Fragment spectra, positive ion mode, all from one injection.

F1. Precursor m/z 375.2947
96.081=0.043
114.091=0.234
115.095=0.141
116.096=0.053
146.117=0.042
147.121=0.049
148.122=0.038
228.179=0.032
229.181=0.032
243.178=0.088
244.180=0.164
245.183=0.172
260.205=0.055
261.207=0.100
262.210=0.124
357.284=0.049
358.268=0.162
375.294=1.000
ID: Neutral losses: NH3 to 358.268, H2O to 357.284. Fragments with one fitting formula: 114.091 C6H12NO+, 96.081 C6H10N+. It comes off at 3.1 min.

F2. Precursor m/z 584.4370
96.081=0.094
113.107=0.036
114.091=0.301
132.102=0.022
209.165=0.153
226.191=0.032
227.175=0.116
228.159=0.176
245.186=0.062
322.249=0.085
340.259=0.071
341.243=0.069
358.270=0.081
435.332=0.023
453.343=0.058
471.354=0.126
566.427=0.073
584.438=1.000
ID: Likely NCCCCCC(=O)NCCCCCC(=O)NCCCCCC(=O)NCCCCCC(=O)NCCCCCC(=O)O (C30H57N5O6, [M+H]+). Likely class: Fatty Acyls. Confidence 0.80. It comes off at 3.1 min.
Fragment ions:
  584.438: C30H58N5O6+ (precursor)
  566.427: C30H56N5O5+
  471.354: C24H47N4O5+
  453.343: C24H45N4O4+
  435.332: C24H43N4O3+
  358.270: C18H36N3O4+
  341.243: C18H33N2O4+
  340.259: C18H34N3O3+
  322.249: C18H32N3O2+
  245.186: C12H25N2O3+
  228.159: C12H22NO3+
  227.175: C12H23N2O2+
  226.191: C12H24N3O+
  209.165: C12H21N2O+
  132.102: C6H14NO2+
  114.091: C6H12NO+
  113.107: C6H13N2+
  96.081: C6H10N+
Ranked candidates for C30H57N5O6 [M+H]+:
  NCCCCCC(=O)NCCCCCC(=O)NCCCCCC(=O)NCCCCCC(=O)NCCCCCC(=O)O, p=0.80
  something else, p=0.20

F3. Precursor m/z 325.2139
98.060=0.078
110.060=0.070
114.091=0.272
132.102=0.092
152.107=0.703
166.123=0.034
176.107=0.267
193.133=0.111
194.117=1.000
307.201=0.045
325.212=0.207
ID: Likely formula C17H28N2O4 ([M+H]+, ion C17H29N2O4+). Confidence 0.84. It comes off at 3.1 min.
Fragment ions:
  325.212: C17H29N2O4+ (precursor)
  307.201: C17H27N2O3+
  194.117: C11H16NO2+
  193.133: C11H17N2O+
  176.107: C11H14NO+
  152.107: C9H14NO+
  132.102: C6H14NO2+
  114.091: C6H12NO+
  110.060: C6H8NO+
  98.060: C5H8NO+
Ranked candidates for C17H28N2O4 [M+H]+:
  C#CCCC(=O)NCCCCCC(=O)NCCCCCC(=O)O (in silico), p=0.10
  something else, p=0.90

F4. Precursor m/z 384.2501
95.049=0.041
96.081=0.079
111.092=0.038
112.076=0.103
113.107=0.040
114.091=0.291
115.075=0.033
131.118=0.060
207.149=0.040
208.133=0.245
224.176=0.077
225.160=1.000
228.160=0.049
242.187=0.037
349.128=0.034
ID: Fragments with one fitting formula: 131.118 C6H15N2O+, 114.091 C6H12NO+, 112.076 C6H10NO+, 96.081 C6H10N+. Candidate ion formulas, none certain: C19H34N3O5+ 0.18. It comes off at 3.1 min.

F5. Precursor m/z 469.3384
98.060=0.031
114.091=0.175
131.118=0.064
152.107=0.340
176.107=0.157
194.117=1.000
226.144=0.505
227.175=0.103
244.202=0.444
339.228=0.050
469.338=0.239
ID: Best ion formula, uncertain: C24H45N4O5+. Confidence 0.57. It comes off at 3.2 min.
Fragment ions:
  469.338: C24H45N4O5+ (precursor)
  339.228: C18H31N2O4+
  244.202: C12H26N3O2+
  227.175: C12H23N2O2+
  226.144: C12H20NO3+
  194.117: C11H16NO2+
  176.107: C11H14NO+
  152.107: C9H14NO+
  131.118: C6H15N2O+
  114.091: C6H12NO+

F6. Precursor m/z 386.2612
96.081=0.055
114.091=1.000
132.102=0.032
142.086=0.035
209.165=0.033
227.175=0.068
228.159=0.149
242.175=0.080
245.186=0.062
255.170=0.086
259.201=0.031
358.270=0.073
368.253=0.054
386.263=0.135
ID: Fragments with one fitting formula: 114.091 C6H12NO+, 96.081 C6H10N+. It comes off at 3.2 min.

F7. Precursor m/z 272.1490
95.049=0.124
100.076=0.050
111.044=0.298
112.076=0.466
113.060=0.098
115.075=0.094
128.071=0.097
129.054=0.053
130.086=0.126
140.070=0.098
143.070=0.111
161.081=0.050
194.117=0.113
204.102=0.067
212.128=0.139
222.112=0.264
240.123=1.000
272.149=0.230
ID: Likely formula C13H21NO5 ([M+H]+, ion C13H22NO5+). Confidence 0.85. It comes off at 3.2 min.
Fragment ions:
  272.149: C13H22NO5+ (precursor)
  240.123: C12H18NO4+
  222.112: C12H16NO3+
  212.128: C11H18NO3+
  204.102: C12H14NO2+
  194.117: C11H16NO2+
  161.081: C7H13O4+
  143.070: C7H11O3+
  140.070: C7H10NO2+
  130.086: C6H12NO2+
  129.054: C6H9O3+
  128.071: C6H10NO2+
  115.075: C6H11O2+
  113.060: C6H9O2+
  112.076: C6H10NO+
  111.044: C6H7O2+
  100.076: C5H10NO+
  95.049: C6H7O+

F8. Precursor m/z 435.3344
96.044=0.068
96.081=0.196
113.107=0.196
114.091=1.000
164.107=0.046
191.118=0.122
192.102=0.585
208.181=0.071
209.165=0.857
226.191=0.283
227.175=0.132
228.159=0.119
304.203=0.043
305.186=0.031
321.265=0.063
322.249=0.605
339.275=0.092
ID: Best ion formula, uncertain: C24H43N4O3+. Another ion of the same compound would help confirm this. Confidence 0.67. It comes off at 3.2 min.
Fragment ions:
  339.275: C18H35N4O2+
  322.249: C18H32N3O2+
  321.265: C18H33N4O+
  304.203: C17H26N3O2+
  228.159: C12H22NO3+
  227.175: C12H23N2O2+
  226.191: C12H24N3O+
  209.165: C12H21N2O+
  208.181: C12H22N3+
  192.102: C11H14NO2+
  191.118: C11H15N2O+
  164.107: C10H14NO+
  114.091: C6H12NO+
  113.107: C6H13N2+
  96.081: C6H10N+
  96.044: C5H6NO+

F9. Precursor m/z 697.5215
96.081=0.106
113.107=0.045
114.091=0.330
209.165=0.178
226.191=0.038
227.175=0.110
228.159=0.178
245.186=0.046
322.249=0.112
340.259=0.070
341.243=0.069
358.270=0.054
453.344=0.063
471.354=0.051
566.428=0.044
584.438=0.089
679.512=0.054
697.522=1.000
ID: Likely NCCCCCC(=O)NCCCCCC(=O)NCCCCCC(=O)NCCCCCC(=O)NCCCCCC(=O)NCCCCCC(=O)O (C36H68N6O7, [M+H]+). Confidence 0.79. It comes off at 3.3 min.
Fragment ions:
  697.522: C36H69N6O7+ (precursor)
  679.512: C36H67N6O6+
  584.438: C30H58N5O6+
  566.428: C30H56N5O5+
  471.354: C24H47N4O5+
  453.344: C24H45N4O4+
  358.270: C18H36N3O4+
  340.259: C18H34N3O3+
  322.249: C18H32N3O2+
  245.186: C12H25N2O3+
  228.159: C12H22NO3+
  227.175: C12H23N2O2+
  226.191: C12H24N3O+
  209.165: C12H21N2O+
  114.091: C6H12NO+
  113.107: C6H13N2+
  96.081: C6H10N+
Ranked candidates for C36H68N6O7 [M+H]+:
  NCCCCCC(=O)NCCCCCC(=O)NCCCCCC(=O)NCCCCCC(=O)NCCCCCC(=O)NCCCCCC(=O)O, p=0.79
  something else, p=0.21

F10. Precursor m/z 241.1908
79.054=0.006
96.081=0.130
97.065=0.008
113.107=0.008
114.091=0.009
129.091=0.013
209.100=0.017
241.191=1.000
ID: Best ion formula, uncertain: C13H25N2O2+. Confidence 0.65. It comes off at 3.3 min.
Fragment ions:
  241.191: C13H25N2O2+ (precursor)
  129.091: C7H13O2+
  114.091: C6H12NO+
  113.107: C6H13N2+
  97.065: C6H9O+
  96.081: C6H10N+
  79.054: C6H7+

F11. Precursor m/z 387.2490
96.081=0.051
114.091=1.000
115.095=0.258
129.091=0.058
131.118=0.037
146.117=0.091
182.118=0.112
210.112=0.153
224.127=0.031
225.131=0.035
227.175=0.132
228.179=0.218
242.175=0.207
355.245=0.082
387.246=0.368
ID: Fragments with one fitting formula: 129.091 C7H13O2+, 114.091 C6H12NO+, 96.081 C6H10N+. Candidate ion formulas, none certain: C19H35N2O6+ 0.20. It comes off at 3.3 min.

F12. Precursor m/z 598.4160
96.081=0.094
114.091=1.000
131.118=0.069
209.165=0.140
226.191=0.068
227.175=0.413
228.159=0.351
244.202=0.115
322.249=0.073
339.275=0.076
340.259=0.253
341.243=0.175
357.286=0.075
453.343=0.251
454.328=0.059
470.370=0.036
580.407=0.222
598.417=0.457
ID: Likely formula C30H55N5O7 ([M+H]+, ion C30H56N5O7+). Likely class: Fatty Acyls. Confidence 0.82. It comes off at 3.3 min.
Fragment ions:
  598.417: C30H56N5O7+ (precursor)
  580.407: C30H54N5O6+
  454.328: C24H44N3O5+
  453.343: C24H45N4O4+
  357.286: C18H37N4O3+
  341.243: C18H33N2O4+
  340.259: C18H34N3O3+
  339.275: C18H35N4O2+
  322.249: C18H32N3O2+
  244.202: C12H26N3O2+
  228.159: C12H22NO3+
  227.175: C12H23N2O2+
  226.191: C12H24N3O+
  209.165: C12H21N2O+
  131.118: C6H15N2O+
  114.091: C6H12NO+
  96.081: C6H10N+
Ranked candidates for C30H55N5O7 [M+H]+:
  NC(=O)CCCCCNC(=O)CCCCCNC(=O)CCCCCNC(=O)CCCCCNC(=O)CCCCC(=O)O (in silico), p=0.10
  something else, p=0.90

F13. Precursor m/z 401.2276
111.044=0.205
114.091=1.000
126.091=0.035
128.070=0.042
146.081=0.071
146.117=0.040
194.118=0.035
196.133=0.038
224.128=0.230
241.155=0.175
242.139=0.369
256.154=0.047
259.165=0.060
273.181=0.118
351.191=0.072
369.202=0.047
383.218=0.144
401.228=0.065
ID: Likely formula C19H32N2O7 ([M+H]+, ion C19H33N2O7+). Confidence 0.85. It comes off at 3.3 min.
Fragment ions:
  401.228: C19H33N2O7+ (precursor)
  383.218: C19H31N2O6+
  369.202: C18H29N2O6+
  351.191: C18H27N2O5+
  273.181: C13H25N2O4+
  259.165: C12H23N2O4+
  256.154: C13H22NO4+
  242.139: C12H20NO4+
  241.155: C12H21N2O3+
  224.128: C12H18NO3+
  146.081: C6H12NO3+
  128.070: C6H10NO2+
  114.091: C6H12NO+
  111.044: C6H7O2+

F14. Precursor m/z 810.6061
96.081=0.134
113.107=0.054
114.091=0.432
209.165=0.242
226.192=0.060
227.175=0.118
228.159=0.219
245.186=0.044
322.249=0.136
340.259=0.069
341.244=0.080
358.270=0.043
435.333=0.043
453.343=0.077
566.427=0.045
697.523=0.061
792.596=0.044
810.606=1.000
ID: Likely formula C42H79N7O8 ([M+H]+, ion C42H80N7O8+). Confidence 0.76. It comes off at 3.4 min.
Fragment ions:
  810.606: C42H80N7O8+ (precursor)
  792.596: C42H78N7O7+
  566.427: C30H56N5O5+
  340.259: C18H34N3O3+
  322.249: C18H32N3O2+
  245.186: C12H25N2O3+
  228.159: C12H22NO3+
  227.175: C12H23N2O2+
  226.192: C12H24N3O+
  209.165: C12H21N2O+
  114.091: C6H12NO+
  113.107: C6H13N2+
  96.081: C6H10N+
Ranked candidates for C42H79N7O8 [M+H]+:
  NCCCCCC(=O)NCCCCCC(=O)NCCCCCC(=O)NCCCCCC(=O)NCCCCCC(=O)NCCCCCC(=O)NCCCCCC(=O)O (in silico), p=0.17
  something else, p=0.83

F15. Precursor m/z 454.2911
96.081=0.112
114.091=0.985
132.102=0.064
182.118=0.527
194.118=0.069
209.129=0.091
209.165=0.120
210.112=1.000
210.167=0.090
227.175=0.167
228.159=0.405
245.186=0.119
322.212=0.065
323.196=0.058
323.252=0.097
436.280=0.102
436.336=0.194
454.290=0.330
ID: Best ion formula, uncertain: C23H40N3O6+. Confidence 0.78. It comes off at 3.4 min.
Fragment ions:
  454.290: C23H40N3O6+ (precursor)
  436.280: C23H38N3O5+
  323.196: C17H27N2O4+
  322.212: C17H28N3O3+
  245.186: C12H25N2O3+
  228.159: C12H22NO3+
  227.175: C12H23N2O2+
  210.112: C11H16NO3+
  209.165: C12H21N2O+
  209.129: C11H17N2O2+
  194.118: C11H16NO2+
  182.118: C10H16NO2+
  132.102: C6H14NO2+
  114.091: C6H12NO+
  96.081: C6H10N+
Ranked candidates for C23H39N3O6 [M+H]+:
  CC1CC(=O)N(CCCCCC(=O)NCCCCCC(=O)NCCCCCC(=O)O)C1=O (in silico), p=0.11
  something else, p=0.89

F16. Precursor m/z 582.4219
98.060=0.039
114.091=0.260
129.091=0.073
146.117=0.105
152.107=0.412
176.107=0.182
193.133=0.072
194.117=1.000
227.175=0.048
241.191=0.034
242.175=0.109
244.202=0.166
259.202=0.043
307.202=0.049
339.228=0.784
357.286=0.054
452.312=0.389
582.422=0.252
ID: Fragments with one fitting formula: 152.107 C9H14NO+, 146.117 C7H16NO2+, 129.091 C7H13O2+, 114.091 C6H12NO+. It comes off at 3.4 min.

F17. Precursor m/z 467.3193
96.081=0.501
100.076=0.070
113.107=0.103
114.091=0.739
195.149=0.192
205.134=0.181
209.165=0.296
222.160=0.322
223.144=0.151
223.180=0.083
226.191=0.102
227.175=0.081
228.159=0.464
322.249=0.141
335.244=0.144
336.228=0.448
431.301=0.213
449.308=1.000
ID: Neutral losses: H2O to 449.308. Candidate ion formulas, none certain: C19H43N6O7+ 0.51. The first would be C19H42N6O7 as [M+H]+. Under C19H43N6O7+: assigned ions: 449.308 C19H41N6O6+, 336.228 C18H30N3O3+, 322.249 C18H32N3O2+, 228.159 C12H22NO3+, 227.175 C12H23N2O2+, 226.191 C12H24N3O+, 223.180 C13H23N2O+, 223.144 C12H19N2O2+, 222.160 C12H20N3O+, 209.165 C12H21N2O+, 205.134 C12H17N2O+, 195.149 C11H19N2O+, 114.091 C6H12NO+, 113.107 C6H13N2+, 100.076 C5H10NO+, 96.081 C6H10N+. It comes off at 3.4 min.

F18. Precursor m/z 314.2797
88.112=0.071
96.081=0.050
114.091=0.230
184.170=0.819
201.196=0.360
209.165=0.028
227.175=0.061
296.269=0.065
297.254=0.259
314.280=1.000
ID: [M+H]+ of C17H35N3O2; a weak lead is 6-amino-N-[6-oxo-6-(pentylamino)hexyl]hexanamide, CCCCCNC(=O)CCCCCNC(=O)CCCCCN or something close to it. Confidence 0.51. It comes off at 3.4 min.
Fragment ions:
  314.280: C17H36N3O2+ (precursor)
  297.254: C17H33N2O2+
  296.269: C17H34N3O+
  227.175: C12H23N2O2+
  201.196: C11H25N2O+
  184.170: C11H22NO+
  114.091: C6H12NO+
  96.081: C6H10N+
  88.112: C5H14N+
Ranked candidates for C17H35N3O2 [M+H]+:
  6-amino-N-[6-oxo-6-(pentylamino)hexyl]hexanamide, CCCCCNC(=O)CCCCCNC(=O)CCCCCN, p=0.29
  something else, p=0.71

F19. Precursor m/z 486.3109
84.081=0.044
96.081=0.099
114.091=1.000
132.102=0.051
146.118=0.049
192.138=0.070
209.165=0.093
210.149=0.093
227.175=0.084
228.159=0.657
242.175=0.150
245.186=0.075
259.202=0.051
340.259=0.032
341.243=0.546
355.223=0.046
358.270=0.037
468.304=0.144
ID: Fragments with one fitting formula: 132.102 C6H14NO2+, 114.091 C6H12NO+, 96.081 C6H10N+. It comes off at 3.4 min.

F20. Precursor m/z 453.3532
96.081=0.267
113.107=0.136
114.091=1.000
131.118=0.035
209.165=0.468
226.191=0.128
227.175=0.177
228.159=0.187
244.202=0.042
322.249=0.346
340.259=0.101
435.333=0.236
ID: Fragments with one fitting formula: 114.091 C6H12NO+, 113.107 C6H13N2+, 96.081 C6H10N+. It comes off at 3.5 min.

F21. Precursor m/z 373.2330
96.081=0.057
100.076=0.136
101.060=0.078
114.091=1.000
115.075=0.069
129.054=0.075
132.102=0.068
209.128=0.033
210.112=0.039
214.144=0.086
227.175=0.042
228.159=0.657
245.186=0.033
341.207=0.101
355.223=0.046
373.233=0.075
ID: [M+H]+ of C18H32N2O6; a weak lead is O=C(O)CCCCCNC(=O)CCCCC(=O)NCCCCCC(=O)O or something close to it. Likely class: Carboxylic acids and derivatives. Confidence 0.52. It comes off at 3.5 min.
Fragment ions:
  373.233: C18H33N2O6+ (precursor)
  355.223: C18H31N2O5+
  341.207: C17H29N2O5+
  228.159: C12H22NO3+
  227.175: C12H23N2O2+
  214.144: C11H20NO3+
  132.102: C6H14NO2+
  129.054: C6H9O3+
  115.075: C6H11O2+
  114.091: C6H12NO+
  101.060: C5H9O2+
  100.076: C5H10NO+
  96.081: C6H10N+
Ranked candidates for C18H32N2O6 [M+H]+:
  O=C(O)CCCCCNC(=O)CCCCC(=O)NCCCCCC(=O)O, p=0.08
  O=C(O)CCCCCNC(=O)CCCCCNC(=O)CCCCC(=O)O (in silico), p=0.03
  something else, p=0.89

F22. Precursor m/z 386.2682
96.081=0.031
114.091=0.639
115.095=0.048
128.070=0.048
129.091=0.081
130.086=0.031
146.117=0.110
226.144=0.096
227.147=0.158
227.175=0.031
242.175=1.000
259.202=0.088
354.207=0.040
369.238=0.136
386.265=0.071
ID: Candidate ion formulas, none certain: C24H36NO3+ 0.66. Under C24H36NO3+: fragments: 242.175 C13H24NO3+, 226.144 C12H20NO3+, 146.117 C7H16NO2+, 129.091 C7H13O2+, 128.070 C6H10NO2+, 114.091 C6H12NO+. It comes off at 3.5 min.

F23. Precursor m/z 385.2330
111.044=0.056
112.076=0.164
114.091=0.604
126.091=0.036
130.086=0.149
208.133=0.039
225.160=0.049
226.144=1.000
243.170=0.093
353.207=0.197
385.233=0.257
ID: Best ion formula, uncertain: C19H33N2O6+. Confidence 0.67. It comes off at 3.5 min.
Fragment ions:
  385.233: C19H33N2O6+ (precursor)
  353.207: C18H29N2O5+
  243.170: C12H23N2O3+
  226.144: C12H20NO3+
  225.160: C12H21N2O2+
  130.086: C6H12NO2+
  114.091: C6H12NO+
  112.076: C6H10NO+
  111.044: C6H7O2+

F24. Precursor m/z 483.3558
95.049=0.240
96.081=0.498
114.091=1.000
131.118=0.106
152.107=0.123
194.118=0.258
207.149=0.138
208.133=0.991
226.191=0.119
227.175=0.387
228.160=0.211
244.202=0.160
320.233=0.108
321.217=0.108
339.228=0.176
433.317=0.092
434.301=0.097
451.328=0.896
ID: Likely formula C25H46N4O5 ([M+H]+, ion C25H47N4O5+). Confidence 0.85. It comes off at 3.5 min.
Fragment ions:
  451.328: C24H43N4O4+
  434.301: C24H40N3O4+
  433.317: C24H41N4O3+
  339.228: C18H31N2O4+
  321.217: C18H29N2O3+
  320.233: C18H30N3O2+
  244.202: C12H26N3O2+
  228.160: C12H22NO3+
  227.175: C12H23N2O2+
  226.191: C12H24N3O+
  208.133: C12H18NO2+
  207.149: C12H19N2O+
  194.118: C11H16NO2+
  152.107: C9H14NO+
  131.118: C6H15N2O+
  114.091: C6H12NO+
  96.081: C6H10N+
  95.049: C6H7O+

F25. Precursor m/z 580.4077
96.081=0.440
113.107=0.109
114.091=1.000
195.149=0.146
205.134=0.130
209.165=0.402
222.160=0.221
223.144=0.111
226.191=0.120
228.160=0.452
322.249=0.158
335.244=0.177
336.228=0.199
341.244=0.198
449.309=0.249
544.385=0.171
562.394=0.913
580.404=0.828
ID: Neutral losses: 2 H2O to 544.385. Candidate ion formulas, none certain: C30H54N5O6+ 0.63. The first would be C30H53N5O6 as [M+H]+. Under C30H54N5O6+: fragments: 562.394 C30H52N5O5+, 544.385 C30H50N5O4+, 341.244 C18H33N2O4+, 336.228 C18H30N3O3+, 322.249 C18H32N3O2+, 228.160 C12H22NO3+, 226.191 C12H24N3O+, 223.144 C12H19N2O2+, 222.160 C12H20N3O+, 209.165 C12H21N2O+, 205.134 C12H17N2O+, 195.149 C11H19N2O+, 114.091 C6H12NO+, 113.107 C6H13N2+, 96.081 C6H10N+. It comes off at 3.6 min.

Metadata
Source given for the study: environmental samples
Instrument: Q Exactive
Sample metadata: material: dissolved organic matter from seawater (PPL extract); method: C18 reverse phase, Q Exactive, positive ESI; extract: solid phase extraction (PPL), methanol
Project: Lab ETNP 2017 and 2018
